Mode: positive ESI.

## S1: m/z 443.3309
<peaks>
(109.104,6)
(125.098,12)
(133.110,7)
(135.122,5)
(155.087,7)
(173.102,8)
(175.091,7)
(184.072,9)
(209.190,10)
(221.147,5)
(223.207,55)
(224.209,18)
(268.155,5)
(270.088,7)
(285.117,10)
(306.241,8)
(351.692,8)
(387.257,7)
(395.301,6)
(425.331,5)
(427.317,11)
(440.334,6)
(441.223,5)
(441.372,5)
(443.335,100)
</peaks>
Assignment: Small ions: 155.087 C12H11+, 125.098 C8H13O+. RT = 510 s

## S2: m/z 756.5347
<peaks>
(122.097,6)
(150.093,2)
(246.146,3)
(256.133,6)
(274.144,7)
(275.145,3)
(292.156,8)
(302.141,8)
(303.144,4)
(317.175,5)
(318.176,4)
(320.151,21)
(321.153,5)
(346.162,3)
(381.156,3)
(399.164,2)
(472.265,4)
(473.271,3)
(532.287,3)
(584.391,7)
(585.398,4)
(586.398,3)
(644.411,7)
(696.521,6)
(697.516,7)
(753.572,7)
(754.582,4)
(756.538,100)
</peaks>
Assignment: Small ions: 150.093 C9H12NO+, 122.097 C8H12N+. RT = 705 s

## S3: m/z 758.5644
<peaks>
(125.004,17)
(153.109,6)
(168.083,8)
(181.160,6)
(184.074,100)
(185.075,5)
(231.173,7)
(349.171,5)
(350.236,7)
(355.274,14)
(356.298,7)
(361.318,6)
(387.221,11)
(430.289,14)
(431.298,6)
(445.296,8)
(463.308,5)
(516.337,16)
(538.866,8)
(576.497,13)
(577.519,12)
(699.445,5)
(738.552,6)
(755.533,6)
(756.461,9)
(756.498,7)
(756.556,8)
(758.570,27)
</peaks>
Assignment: Assigned ions: 577.519 C37H69O4+, 576.497 C36H66NO4+, 231.173 C16H23O+, 184.074 C5H15NO4P+. Likely the lipid PC 34:2 (C42H80NO8P, [M+H]+). RT = 572 s

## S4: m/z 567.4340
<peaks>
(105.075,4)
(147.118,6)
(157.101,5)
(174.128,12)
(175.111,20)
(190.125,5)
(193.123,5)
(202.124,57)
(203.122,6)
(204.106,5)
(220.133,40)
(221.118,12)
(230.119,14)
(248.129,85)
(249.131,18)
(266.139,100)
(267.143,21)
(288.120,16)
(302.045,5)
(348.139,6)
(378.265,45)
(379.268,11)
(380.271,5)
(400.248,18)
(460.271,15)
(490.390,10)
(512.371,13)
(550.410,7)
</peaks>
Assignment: Small ions: 157.101 C12H13+, 147.118 C11H15+. RT = 630 s

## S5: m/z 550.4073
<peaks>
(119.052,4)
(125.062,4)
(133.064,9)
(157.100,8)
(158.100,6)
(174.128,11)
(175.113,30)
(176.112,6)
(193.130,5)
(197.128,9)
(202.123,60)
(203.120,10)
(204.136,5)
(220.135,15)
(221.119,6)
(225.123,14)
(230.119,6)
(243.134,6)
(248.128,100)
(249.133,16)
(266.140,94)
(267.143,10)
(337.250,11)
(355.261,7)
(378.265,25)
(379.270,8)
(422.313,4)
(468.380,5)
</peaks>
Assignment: Small ions: 174.128 C12H16N+. Candidate ion formulas, none certain: C27H56N3O8+ (86% of fragment height). RT = 631 s

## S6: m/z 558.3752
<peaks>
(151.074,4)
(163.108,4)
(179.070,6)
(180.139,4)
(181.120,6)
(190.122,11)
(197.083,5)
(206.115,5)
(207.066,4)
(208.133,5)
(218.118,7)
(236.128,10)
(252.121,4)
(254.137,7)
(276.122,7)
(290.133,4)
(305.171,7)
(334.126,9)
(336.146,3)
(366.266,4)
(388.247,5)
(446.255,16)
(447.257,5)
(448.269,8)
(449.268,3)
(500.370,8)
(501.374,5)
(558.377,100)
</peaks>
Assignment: Candidate ion formulas, none certain: C28H52N3O8+ (92% of fragment height). RT = 617 s

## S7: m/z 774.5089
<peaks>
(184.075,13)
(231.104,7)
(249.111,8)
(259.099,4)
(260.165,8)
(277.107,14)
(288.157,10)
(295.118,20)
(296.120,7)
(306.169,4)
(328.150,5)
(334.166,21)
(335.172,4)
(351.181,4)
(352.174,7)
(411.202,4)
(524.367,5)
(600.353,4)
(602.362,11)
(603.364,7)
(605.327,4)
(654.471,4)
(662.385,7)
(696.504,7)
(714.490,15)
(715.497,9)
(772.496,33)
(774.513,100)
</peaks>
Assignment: Losses from the precursor: C2H4O2 to 714.490. Ion formula probably C44H73NO8P+. This scan alone may not settle the call. RT = 645 s

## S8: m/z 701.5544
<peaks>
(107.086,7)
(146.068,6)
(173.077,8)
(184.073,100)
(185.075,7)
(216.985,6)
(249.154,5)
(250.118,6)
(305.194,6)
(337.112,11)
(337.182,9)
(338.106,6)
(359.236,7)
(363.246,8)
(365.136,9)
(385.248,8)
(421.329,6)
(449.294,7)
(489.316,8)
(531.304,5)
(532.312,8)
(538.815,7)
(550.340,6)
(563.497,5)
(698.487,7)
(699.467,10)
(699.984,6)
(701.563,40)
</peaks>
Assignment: Peaks explained: 184.073 C5H15NO4P+, 107.086 C8H11+. A weak lead: SM 34:2;O2, C39H77N2O6P, [M+H]+. RT = 598 s

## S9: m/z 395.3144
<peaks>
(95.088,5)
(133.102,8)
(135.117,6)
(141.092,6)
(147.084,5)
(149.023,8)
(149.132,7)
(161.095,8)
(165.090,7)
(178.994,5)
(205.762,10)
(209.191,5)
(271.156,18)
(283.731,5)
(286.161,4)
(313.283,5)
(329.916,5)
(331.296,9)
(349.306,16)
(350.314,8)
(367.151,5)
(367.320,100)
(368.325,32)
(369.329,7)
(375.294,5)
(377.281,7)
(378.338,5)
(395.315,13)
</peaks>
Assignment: Losses from the precursor: CO to 367.320. Ion formula probably C24H43O4+. This scan alone may not settle the call. RT = 486 s

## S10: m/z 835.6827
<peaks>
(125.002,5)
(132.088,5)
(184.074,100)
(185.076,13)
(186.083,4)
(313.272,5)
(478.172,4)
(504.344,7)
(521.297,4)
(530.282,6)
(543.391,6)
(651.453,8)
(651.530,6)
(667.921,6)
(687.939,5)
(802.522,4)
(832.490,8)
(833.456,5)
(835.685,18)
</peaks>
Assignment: Composition C46H96N2O8P+; not identified further. This scan alone may not settle the call. RT = 562 s

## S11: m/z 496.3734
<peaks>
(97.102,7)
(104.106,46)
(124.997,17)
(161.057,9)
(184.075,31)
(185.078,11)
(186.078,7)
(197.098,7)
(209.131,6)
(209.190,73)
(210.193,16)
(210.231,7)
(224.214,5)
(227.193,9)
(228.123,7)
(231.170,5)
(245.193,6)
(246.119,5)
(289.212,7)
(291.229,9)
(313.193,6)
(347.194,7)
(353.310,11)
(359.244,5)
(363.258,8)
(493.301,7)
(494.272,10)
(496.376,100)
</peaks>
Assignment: Ion formula probably C25H55NO6P+. This scan alone may not settle the call. RT = 489 s

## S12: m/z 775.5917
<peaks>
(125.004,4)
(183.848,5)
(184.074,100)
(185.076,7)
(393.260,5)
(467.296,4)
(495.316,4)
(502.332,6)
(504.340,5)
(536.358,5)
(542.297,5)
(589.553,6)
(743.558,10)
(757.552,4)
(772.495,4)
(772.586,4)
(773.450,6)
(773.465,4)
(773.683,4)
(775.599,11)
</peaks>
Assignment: Fragment formulas: 502.332 C26H49NO6P+, 184.074 C5H15NO4P+. Ion formula probably C42H84N2O8P+. RT = 565 s

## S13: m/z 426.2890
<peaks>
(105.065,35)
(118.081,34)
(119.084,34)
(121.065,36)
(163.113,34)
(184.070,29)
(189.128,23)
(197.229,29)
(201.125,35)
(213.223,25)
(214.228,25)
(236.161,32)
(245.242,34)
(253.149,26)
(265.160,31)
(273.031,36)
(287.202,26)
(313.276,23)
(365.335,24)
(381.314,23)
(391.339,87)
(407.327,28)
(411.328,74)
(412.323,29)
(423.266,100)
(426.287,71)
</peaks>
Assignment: Small ions: 163.113 C11H15O+, 105.065 C3H9N2O2+. RT = 554 s

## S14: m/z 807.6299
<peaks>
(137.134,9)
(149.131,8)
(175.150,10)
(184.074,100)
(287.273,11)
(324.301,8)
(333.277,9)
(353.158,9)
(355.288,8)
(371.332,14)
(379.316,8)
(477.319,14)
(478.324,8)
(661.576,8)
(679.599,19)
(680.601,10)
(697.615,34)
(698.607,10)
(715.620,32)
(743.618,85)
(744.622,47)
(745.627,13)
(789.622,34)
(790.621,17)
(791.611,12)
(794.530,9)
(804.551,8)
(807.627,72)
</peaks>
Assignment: Losses from the precursor: H2O to 789.622, CH2O2 + H2O to 743.618. Small ions: 137.134 C10H17+. RT = 620 s

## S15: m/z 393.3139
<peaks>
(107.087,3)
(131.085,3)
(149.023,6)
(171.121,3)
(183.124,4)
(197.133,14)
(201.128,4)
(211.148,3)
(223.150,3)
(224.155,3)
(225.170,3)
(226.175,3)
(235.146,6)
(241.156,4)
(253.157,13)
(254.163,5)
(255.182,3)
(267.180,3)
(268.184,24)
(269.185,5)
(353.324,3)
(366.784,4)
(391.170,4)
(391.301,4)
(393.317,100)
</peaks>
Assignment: Ion formula probably C28H41O+. This scan alone may not settle the call. RT = 679 s.
Possible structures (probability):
0.08 1alpha,25-dihydroxyvitamin D2, C=C1C(=CC=C2CCCC3(C)C2CCC3C(C)C=CC(C)C(C)(C)O)CC(O)CC1O as [M+H-2H2O]+
0.05 C=CC(=CCCC)C(C)=CC1CCC=C(C2=CC=CC(OC)CC2)C=C1CCC as [M+H]+
0.04 1alpha,24S-Dihydroxyvitamin D2, C=C1C(=CC=C2CCCC3(C)C2CCC3C(C)C=CC(C)(O)C(C)C)CC(O)CC1O as [M+H-2H2O]+
0.83 other

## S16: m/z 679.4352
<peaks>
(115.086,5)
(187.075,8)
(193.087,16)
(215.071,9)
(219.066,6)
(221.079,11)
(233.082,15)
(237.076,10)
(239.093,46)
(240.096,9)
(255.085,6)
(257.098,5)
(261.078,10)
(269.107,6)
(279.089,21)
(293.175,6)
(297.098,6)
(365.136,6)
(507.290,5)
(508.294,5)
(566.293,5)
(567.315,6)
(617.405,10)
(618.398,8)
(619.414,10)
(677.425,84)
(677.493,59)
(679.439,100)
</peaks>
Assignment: Losses from the precursor: C2H4O2 to 619.414. Small ions: 115.086 C5H11N2O+. RT = 642 s

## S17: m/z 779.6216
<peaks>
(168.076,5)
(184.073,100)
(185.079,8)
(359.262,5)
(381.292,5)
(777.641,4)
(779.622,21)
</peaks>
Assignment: Ion formula probably C42H88N2O8P+. This scan alone may not settle the call. RT = 591 s

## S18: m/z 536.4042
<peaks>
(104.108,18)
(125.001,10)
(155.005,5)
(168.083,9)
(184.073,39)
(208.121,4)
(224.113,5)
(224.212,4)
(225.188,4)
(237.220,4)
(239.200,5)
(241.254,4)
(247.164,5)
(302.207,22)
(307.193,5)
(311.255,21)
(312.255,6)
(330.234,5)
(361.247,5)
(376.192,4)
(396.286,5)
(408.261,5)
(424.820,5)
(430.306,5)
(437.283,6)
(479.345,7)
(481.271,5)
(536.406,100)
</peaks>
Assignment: Likely the lipid LPC O-20:1 (C28H58NO6P, [M+H]+). This scan alone may not settle the call. RT = 517 s

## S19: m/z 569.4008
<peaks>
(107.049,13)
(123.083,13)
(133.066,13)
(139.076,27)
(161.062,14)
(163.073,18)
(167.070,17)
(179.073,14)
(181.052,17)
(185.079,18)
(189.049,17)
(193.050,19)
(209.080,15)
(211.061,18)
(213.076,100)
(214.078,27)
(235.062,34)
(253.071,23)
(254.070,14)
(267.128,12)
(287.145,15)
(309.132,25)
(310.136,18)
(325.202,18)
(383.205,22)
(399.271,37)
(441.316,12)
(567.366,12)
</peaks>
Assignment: Ion formula probably C32H57O8+. Another ion of the same compound would help confirm this. RT = 644 s

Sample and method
Organism: Tunicata
MS platform: Bruker Maxis qTOF
Preparation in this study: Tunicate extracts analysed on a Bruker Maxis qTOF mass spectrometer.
Setting: South Africa marine collection
Material: tunicate extract
Method: Bruker Maxis qTOF
Study: South African Tunicate Collection
Tags: Tunicates
